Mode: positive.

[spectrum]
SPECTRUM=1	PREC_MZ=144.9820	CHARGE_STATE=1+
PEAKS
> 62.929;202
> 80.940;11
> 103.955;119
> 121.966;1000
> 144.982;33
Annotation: Reads as inorganic or metal-containing ion. Confidence 0.80. Retention time: 5.6 min.

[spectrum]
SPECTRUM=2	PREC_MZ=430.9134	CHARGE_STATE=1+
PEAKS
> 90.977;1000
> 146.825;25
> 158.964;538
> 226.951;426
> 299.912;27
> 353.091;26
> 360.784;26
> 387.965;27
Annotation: Reads as salt cluster ion (C6H6O12Na7+). Confidence 0.84. Retention time: 5.8 min.

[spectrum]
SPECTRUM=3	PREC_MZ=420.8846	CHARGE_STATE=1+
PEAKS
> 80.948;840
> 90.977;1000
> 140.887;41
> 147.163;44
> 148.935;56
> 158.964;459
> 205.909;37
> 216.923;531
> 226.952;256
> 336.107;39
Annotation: Reads as inorganic or metal-containing ion. Confidence 0.80. Retention time: 5.8 min.

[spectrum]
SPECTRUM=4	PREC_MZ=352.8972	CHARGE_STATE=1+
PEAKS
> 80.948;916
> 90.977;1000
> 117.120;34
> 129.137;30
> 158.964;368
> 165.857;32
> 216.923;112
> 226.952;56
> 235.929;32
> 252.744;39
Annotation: Reads as inorganic or metal-containing ion. Confidence 0.80. Retention time: 5.8 min.

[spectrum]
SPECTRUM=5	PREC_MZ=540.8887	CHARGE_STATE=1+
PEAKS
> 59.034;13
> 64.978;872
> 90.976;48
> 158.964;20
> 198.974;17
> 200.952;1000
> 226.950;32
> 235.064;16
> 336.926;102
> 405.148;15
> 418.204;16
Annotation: Reads as inorganic or metal-containing ion. Confidence 0.80. Retention time: 5.8 min.

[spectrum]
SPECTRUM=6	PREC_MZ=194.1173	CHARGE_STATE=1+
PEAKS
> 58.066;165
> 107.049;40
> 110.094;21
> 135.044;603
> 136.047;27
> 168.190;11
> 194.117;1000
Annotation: Tentatively (4-carboxyphenyl)methyl-trimethylazanium, C[N+](C)(C)Cc1ccc(C(=O)O)cc1 or a related isomer (C11H16NO2, [M]+). Confidence 0.52. Retention time: 5.9 min.
Chance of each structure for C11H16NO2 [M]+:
(4-carboxyphenyl)methyl-trimethylazanium, C[N+](C)(C)Cc1ccc(C(=O)O)cc1 0.35
(3-carboxyphenyl)methyl-trimethylazanium, C[N+](C)(C)Cc1cccc(C(=O)O)c1 0.06
something else 0.59
Peak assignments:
194.117: C11H16NO2+ (precursor)
135.044: C8H7O2+ (C3H9N lost)
107.049: C7H7O+ (C4H9NO lost)
58.066: C3H8N+

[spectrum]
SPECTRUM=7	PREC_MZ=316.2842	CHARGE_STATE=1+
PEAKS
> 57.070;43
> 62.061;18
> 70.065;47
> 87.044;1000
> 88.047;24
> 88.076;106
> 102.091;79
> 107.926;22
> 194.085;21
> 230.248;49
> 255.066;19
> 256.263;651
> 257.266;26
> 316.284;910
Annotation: Tentatively 2-[dodecyl(2-hydroxyethyl)amino]ethyl acetate, CCCCCCCCCCCCN(CCO)CCOC(C)=O or a related isomer (C18H37NO3, [M+H]+). Confidence 0.51. Retention time: 5.9 min.
Chance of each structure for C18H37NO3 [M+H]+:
2-[dodecyl(2-hydroxyethyl)amino]ethyl acetate, CCCCCCCCCCCCN(CCO)CCOC(C)=O 0.35
something else 0.65
Peak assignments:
316.284: C18H38NO3+ (precursor)
256.263: C16H34NO+ (C2H4O2 lost)
230.248: C14H32NO+ (C4H6O2 lost)
102.091: C5H12NO+
88.076: C4H10NO+
87.044: C4H7O2+
70.065: C4H8N+
57.070: C4H9+

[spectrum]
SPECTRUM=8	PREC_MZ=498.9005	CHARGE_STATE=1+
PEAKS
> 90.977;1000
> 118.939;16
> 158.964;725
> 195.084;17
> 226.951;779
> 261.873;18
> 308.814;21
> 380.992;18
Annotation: Reads as salt cluster ion (C7H3O10F6Na6+). Confidence 0.96. Retention time: 5.9 min.

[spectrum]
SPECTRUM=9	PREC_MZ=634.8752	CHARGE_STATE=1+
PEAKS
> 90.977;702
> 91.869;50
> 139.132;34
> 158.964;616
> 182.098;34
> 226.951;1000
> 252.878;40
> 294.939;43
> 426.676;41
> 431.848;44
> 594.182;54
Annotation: Reads as inorganic or metal-containing ion. Confidence 0.80. Retention time: 5.9 min.

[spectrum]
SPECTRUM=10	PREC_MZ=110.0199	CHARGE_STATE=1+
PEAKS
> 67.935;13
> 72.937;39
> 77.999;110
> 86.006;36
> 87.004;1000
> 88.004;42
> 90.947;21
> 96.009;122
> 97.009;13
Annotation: Reads as magnesium adduct ion (MgC2H4N3O+). Confidence 0.92. Retention time: 6.0 min.

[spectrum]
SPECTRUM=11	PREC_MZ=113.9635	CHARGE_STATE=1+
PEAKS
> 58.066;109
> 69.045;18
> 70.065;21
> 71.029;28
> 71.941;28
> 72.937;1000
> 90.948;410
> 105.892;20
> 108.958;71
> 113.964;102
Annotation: Reads as iron adduct ion (FeC2H4NO+). Confidence 0.97. Retention time: 6.0 min.

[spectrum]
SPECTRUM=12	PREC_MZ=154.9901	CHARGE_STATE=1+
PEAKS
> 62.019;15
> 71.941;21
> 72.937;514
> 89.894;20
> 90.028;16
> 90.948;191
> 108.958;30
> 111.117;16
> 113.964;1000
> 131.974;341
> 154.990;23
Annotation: Reads as inorganic or metal-containing ion. Confidence 0.80. Retention time: 6.0 min.

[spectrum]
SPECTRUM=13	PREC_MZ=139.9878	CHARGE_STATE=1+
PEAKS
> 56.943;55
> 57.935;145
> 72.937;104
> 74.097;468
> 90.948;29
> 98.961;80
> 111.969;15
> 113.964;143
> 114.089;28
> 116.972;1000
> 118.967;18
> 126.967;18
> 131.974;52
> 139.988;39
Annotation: Reads as inorganic or metal-containing ion. Confidence 0.80. Retention time: 6.0 min.

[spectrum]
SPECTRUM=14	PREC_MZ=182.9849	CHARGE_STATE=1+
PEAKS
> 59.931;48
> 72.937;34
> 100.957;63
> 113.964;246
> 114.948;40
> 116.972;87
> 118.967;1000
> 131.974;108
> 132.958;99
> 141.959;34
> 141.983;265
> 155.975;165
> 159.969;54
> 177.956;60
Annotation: Reads as inorganic or metal-containing ion. Confidence 0.80. Retention time: 6.1 min.

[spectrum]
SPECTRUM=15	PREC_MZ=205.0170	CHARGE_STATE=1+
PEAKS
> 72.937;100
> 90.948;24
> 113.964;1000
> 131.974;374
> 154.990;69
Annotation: Reads as inorganic or metal-containing ion. Confidence 0.80. Retention time: 6.1 min.

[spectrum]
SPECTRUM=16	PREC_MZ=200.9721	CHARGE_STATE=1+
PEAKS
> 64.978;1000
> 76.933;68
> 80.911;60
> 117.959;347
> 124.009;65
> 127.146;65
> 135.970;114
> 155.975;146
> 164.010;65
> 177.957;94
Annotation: Reads as inorganic or metal-containing ion. Confidence 0.80. Retention time: 6.1 min.

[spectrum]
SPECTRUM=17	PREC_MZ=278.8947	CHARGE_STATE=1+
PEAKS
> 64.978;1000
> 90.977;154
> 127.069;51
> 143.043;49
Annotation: Reads as inorganic or metal-containing ion. Confidence 0.65. Retention time: 6.1 min.

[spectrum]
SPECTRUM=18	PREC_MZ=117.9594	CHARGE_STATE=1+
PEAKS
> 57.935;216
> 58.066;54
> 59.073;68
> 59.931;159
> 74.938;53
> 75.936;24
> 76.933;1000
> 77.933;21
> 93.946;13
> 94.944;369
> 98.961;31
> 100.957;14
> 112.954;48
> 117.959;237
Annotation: Reads as inorganic or metal-containing ion. Confidence 0.80. Retention time: 6.1 min.

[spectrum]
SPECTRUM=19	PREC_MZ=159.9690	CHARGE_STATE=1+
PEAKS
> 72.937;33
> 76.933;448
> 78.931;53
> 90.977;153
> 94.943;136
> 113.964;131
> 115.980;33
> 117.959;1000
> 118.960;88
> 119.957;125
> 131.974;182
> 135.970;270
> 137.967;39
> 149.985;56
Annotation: Reads as inorganic or metal-containing ion. Confidence 0.80. Retention time: 6.1 min.

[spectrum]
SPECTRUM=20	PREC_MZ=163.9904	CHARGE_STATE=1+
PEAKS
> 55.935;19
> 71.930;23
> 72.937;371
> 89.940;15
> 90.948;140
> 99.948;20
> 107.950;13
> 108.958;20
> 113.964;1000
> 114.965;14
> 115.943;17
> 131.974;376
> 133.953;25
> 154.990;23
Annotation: Reads as inorganic or metal-containing ion. Confidence 0.80. Retention time: 6.1 min.

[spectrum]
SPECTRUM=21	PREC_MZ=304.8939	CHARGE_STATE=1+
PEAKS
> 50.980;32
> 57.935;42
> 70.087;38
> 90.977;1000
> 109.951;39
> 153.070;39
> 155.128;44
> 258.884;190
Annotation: Reads as inorganic or metal-containing ion. Confidence 0.65. Retention time: 6.1 min.

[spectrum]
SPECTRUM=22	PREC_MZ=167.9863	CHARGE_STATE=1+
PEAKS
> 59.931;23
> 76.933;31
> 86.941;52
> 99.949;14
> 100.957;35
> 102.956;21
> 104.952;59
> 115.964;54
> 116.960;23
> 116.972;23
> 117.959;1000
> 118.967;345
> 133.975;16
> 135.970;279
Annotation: Reads as inorganic or metal-containing ion. Confidence 0.80. Retention time: 6.1 min.

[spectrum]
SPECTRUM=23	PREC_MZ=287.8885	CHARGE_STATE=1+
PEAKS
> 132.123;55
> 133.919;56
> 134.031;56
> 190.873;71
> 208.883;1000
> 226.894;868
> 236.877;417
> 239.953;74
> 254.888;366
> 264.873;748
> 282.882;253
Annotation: Reads as inorganic or metal-containing ion. Confidence 0.80. Retention time: 6.1 min.

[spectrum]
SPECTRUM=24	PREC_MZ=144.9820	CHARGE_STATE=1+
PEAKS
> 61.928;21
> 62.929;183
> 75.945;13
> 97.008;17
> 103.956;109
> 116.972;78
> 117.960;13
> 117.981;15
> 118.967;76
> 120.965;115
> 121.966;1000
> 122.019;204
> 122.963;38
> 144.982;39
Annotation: Reads as inorganic or metal-containing ion. Confidence 0.80. Retention time: 6.1 min.

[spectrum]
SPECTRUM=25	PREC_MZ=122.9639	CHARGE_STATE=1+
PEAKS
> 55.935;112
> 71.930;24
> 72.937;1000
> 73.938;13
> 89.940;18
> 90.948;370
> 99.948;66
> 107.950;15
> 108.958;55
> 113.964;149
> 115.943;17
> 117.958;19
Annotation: Reads as inorganic or metal-containing ion. Confidence 0.80. Retention time: 6.2 min.

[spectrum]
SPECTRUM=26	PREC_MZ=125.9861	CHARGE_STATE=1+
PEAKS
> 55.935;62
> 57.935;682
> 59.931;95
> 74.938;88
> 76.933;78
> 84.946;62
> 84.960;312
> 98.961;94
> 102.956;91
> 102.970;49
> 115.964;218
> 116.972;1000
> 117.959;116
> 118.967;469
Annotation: Reads as inorganic or metal-containing ion. Confidence 0.80. Retention time: 6.2 min.

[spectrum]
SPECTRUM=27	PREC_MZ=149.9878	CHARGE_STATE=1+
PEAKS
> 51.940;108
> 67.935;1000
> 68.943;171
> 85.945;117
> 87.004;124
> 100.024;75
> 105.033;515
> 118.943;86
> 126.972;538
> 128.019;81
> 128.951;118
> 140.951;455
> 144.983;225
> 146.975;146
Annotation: Reads as inorganic or metal-containing ion. Confidence 0.80. Retention time: 6.2 min.

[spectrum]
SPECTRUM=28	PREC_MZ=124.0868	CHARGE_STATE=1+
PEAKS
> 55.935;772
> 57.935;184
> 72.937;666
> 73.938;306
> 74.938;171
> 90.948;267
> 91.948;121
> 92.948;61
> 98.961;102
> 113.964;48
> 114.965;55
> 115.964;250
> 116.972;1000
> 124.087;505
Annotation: Reads as inorganic or metal-containing ion. Confidence 0.80. Retention time: 6.2 min.

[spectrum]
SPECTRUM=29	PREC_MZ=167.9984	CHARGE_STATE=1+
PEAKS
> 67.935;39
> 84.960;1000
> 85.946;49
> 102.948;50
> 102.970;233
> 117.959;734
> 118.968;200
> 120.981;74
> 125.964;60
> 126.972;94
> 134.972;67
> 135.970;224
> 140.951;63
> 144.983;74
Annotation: Reads as inorganic or metal-containing ion. Confidence 0.80. Retention time: 6.3 min.

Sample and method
Source given for the study: environmental samples
Acquired on: Q Exactive
Preparation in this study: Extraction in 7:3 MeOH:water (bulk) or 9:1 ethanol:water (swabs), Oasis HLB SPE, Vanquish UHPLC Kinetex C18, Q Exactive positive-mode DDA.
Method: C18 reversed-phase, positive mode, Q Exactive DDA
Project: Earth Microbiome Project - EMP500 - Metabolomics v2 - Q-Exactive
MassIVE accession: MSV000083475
